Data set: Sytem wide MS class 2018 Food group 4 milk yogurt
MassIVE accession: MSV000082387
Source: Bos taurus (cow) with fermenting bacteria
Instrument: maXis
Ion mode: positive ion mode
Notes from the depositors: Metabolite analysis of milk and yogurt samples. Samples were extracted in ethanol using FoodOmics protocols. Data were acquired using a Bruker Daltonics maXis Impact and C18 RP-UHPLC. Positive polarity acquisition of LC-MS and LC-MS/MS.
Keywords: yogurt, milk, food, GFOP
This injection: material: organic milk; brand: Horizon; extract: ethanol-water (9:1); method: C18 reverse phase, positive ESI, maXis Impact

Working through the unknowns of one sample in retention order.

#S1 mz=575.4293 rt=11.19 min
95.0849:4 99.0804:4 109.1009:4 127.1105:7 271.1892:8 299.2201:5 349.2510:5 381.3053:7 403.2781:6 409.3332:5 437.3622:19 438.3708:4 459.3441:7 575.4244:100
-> Best ion formula, uncertain: C33H60NaO6+.
Assigned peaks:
- 575.4244 C33H60NaO6+ precursor
- 459.3441 C27H48NaO4+
- 437.3622 C27H49O4+
- 299.2201 C17H31O4+
- 271.1892 C15H27O4+
- 127.1105 C8H15O+
- 109.1009 C8H13+
- 99.0804 C6H11O+
- 95.0849 C7H11+

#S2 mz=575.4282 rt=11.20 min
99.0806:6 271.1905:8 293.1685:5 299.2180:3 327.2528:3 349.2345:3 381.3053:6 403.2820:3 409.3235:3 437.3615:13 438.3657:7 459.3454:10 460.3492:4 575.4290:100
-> Best ion formula, uncertain: C33H60NaO6+.
Assigned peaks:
- 575.4290 C33H60NaO6+ precursor
- 459.3454 C27H48NaO4+
- 437.3615 C27H49O4+
- 403.2820 C23H40NaO4+
- 349.2345 C19H34NaO4+
- 327.2528 C19H35O4+
- 299.2180 C15H32NaO4+
- 271.1905 C15H27O4+
- 99.0806 C6H11O+

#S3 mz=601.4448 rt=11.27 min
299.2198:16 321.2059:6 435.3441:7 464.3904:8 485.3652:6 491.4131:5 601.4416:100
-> Best ion formula, uncertain: C35H62NaO6+.
Assigned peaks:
- 601.4416 C35H62NaO6+ precursor
- 321.2059 C19H29O4+

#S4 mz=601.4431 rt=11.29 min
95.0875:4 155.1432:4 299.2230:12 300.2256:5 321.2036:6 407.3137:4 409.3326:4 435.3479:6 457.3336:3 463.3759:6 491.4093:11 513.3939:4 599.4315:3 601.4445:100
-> The ion is C35H62NaO6+. A better scan would help confirm this.
Assigned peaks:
- 601.4445 C35H62NaO6+ precursor
- 513.3939 C33H53O4+ (C2H9NaO2 lost)
- 491.4093 C31H55O4+
- 435.3479 C27H47O4+
- 155.1432 C10H19O+

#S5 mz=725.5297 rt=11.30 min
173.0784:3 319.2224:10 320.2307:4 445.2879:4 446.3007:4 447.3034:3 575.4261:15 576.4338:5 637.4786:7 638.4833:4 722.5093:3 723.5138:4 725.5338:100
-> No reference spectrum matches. Formula candidates: C40H73N2O9+, score 0.11.

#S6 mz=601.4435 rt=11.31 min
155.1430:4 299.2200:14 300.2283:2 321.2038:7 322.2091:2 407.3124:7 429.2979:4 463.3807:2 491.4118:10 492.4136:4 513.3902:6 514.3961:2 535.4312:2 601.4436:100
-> Best ion formula, uncertain: C35H62NaO6+.
Assigned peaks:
- 601.4436 C35H62NaO6+ precursor
- 535.4312 C31H60NaO5+ (C4H2O lost)
- 429.2979 C25H42NaO4+
- 155.1430 C10H19O+

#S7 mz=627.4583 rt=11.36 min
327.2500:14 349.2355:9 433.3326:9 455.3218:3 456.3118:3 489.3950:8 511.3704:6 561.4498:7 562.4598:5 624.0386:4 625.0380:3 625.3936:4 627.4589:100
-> C37H64NaO6+; most likely C37H64O6 as [M+Na]+. No structure assigned. A better scan would help confirm this.
Assigned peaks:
- 627.4589 C37H64NaO6+ precursor
- 562.4598 C35H62O5+•
- 489.3950 C31H53O4+
- 327.2500 C17H36NaO4+

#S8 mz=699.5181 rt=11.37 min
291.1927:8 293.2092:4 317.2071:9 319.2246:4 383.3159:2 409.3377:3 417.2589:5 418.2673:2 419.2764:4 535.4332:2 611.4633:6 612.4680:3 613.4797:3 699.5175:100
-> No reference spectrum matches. No confident formula.
